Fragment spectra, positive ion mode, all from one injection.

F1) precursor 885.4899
> (885.4967 100%) <precursor>
> (563.3588 11%)
> (763.4588 9%)
> (177.0899 8%) <C11H13O2+>
> (546.2397 8%)
> (545.2365 6%)
> (131.0686 6%) <C6H11O3+>
> (882.5519 5%)
> (599.2775 4%)
> (105.0340 4%) <C7H5O+>
> (377.1883 4%)
> (764.4598 4%)
> (341.2653 4%)
> (365.1267 4%)
Result: C47H74NaO14+; most likely C47H74O14 as [M+Na]+. No structure assigned. Another ion of the same compound would help confirm this. Observed at 8.6 min.

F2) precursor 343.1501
> (163.0743 100%) <C10H11O2+>
> (105.0330 45%) <C7H5O+>
> (164.0803 11%)
> (309.2059 11%)
> (151.1099 8%) <C10H15O+>
> (162.8528 8%)
> (205.1185 8%)
> (311.1888 7%)
> (324.3472 7%)
> (195.1348 7%) <C12H19O2+>
> (341.3280 7%)
> (127.1089 6%)
> (165.0803 6%)
> (240.2354 6%)
Result: Tentatively Di(propylene glycol) dibenzoate, CC(COCC(C)OC(=O)c1ccccc1)OC(=O)c1ccccc1 or a related isomer (C20H22O5, [M+H]+). This scan alone may not settle the call. Observed at 8.6 min.
Ranked candidates for C20H22O5 [M+H]+: 39% Di(propylene glycol) dibenzoate, CC(COCC(C)OC(=O)c1ccccc1)OC(=O)c1ccccc1; 7% 2-(2-benzoyloxypropoxy)propyl benzoate, CC(COC(=O)c1ccccc1)OCC(C)OC(=O)c1ccccc1; 7% 3-(3-benzoyloxypropoxy)propyl benzoate, O=C(OCCCOCCCOC(=O)c1ccccc1)c1ccccc1; 5% 2-(1-benzoyloxypropan-2-yloxy)propyl benzoate, CC(COC(=O)c1ccccc1)OC(C)COC(=O)c1ccccc1; 42% something else

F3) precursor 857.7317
> (429.3712 100%) <C29H49O2+>
> (430.3772 51%)
> (411.3569 17%) <C29H47O+>
> (431.3822 15%)
> (393.3486 11%) <C29H45+>
> (176.1152 10%)
> (412.3580 9%)
> (125.0582 9%) <C7H9O2+>
> (160.1167 7%)
> (517.3840 7%)
> (369.3165 6%) <C26H41O+>
> (405.2805 6%) <C28H37O2+>
> (111.1135 6%)
> (365.1427 5%)
Result: Ion formula probably C58H97O4+. Another ion of the same compound would help confirm this. Observed at 8.6 min.

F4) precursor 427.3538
> (409.3466 100%) <C29H45O+>
> (427.3547 38%) <precursor>
> (410.3517 24%)
> (109.0983 13%)
> (425.3857 11%)
> (173.0929 10%)
> (170.9870 10%)
> (410.2385 10%)
> (135.1192 9%)
> (177.1747 9%)
> (199.1125 9%) <C14H15O+>
> (151.1491 8%) <C11H19+>
> (269.1902 8%) <C19H25O+>
> (167.0480 8%)
Result: Ion formula probably C29H47O2+. This scan alone may not settle the call. Observed at 8.8 min.

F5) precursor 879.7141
> (451.3533 100%)
> (879.7200 32%) <precursor>
> (452.3564 27%)
> (469.3609 23%)
> (177.0875 14%) <C9H14NaO2+>
> (470.3663 11%)
> (875.5897 11%)
> (533.3871 10%) <C34H54NaO3+>
> (534.3835 10%)
> (877.5966 9%)
> (341.2657 8%)
> (377.1997 8%)
> (365.1343 8%)
> (535.3964 8%)
Result: Ion formula probably C58H96NaO4+. This scan alone may not settle the call. Observed at 8.6 min.

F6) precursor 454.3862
> (436.3781 100%) <C27H50NO3+>
> (454.3880 84%) <precursor>
> (437.3827 44%)
> (119.0875 16%)
> (438.3925 14%)
> (175.0125 13%)
> (196.1297 10%)
> (109.1071 10%)
> (95.0851 9%) <C7H11+>
> (111.0654 9%)
> (436.2449 9%)
> (107.0843 8%) <C8H11+>
> (135.0006 8%)
> (452.4818 8%)
Result: Ion formula probably C27H52NO4+. This scan alone may not settle the call. Observed at 8.6 min.

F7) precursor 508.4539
> (491.4314 100%) <C28H59O6+>
> (492.4378 36%)
> (341.3319 21%)
> (177.1105 15%)
> (239.1479 14%) <C10H23O6+>
> (385.3604 14%)
> (508.4521 11%) <precursor>
> (493.4329 10%)
> (149.0947 9%) <C10H13O+>
> (493.3644 9%)
> (360.9297 9%)
> (277.2148 8%) <C18H29O2+>
> (207.1425 8%)
> (209.1233 8%)
Result: Tentatively 2-[2-[2-[2-(2-octadecoxyethoxy)ethoxy]ethoxy]ethoxy]ethanol, CCCCCCCCCCCCCCCCCCOCCOCCOCCOCCOCCO or a related isomer (C28H58O6, [M+NH4]+). Likely class: Organooxygen compounds. This scan alone may not settle the call. Observed at 8.6 min.
Ranked candidates for C28H58O6 [M+NH4]+: 36% 2-[2-[2-[2-(2-octadecoxyethoxy)ethoxy]ethoxy]ethoxy]ethanol, CCCCCCCCCCCCCCCCCCOCCOCCOCCOCCOCCO; 64% something else

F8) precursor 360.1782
> (163.0750 100%) <C10H11O2+>
> (105.0325 21%) <C7H5O+>
> (164.0782 13%)
> (106.0350 2%)
Result: [M+NH4]+ of C20H22O5; probably Di(propylene glycol) dibenzoate, CC(COCC(C)OC(=O)c1ccccc1)OC(=O)c1ccccc1 or a near isomer. Likely class: Benzene and substituted derivatives. Observed at 8.8 min.
Ranked candidates for C20H22O5 [M+NH4]+: 34% Di(propylene glycol) dibenzoate, CC(COCC(C)OC(=O)c1ccccc1)OC(=O)c1ccccc1; 14% 2-(2-benzoyloxypropoxy)propyl benzoate, CC(COC(=O)c1ccccc1)OCC(C)OC(=O)c1ccccc1; 6% 2-(1-benzoyloxypropan-2-yloxy)propyl benzoate, CC(COC(=O)c1ccccc1)OC(C)COC(=O)c1ccccc1; 4% 3-(3-benzoyloxypropoxy)propyl benzoate, O=C(OCCCOCCCOC(=O)c1ccccc1)c1ccccc1; 42% something else

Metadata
Organism or sample type: Homo sapiens
Mass spectrometer: maXis
Study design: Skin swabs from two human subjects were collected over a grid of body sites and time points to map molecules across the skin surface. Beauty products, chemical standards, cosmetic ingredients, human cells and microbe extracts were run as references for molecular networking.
Material: skin swab
Dataset: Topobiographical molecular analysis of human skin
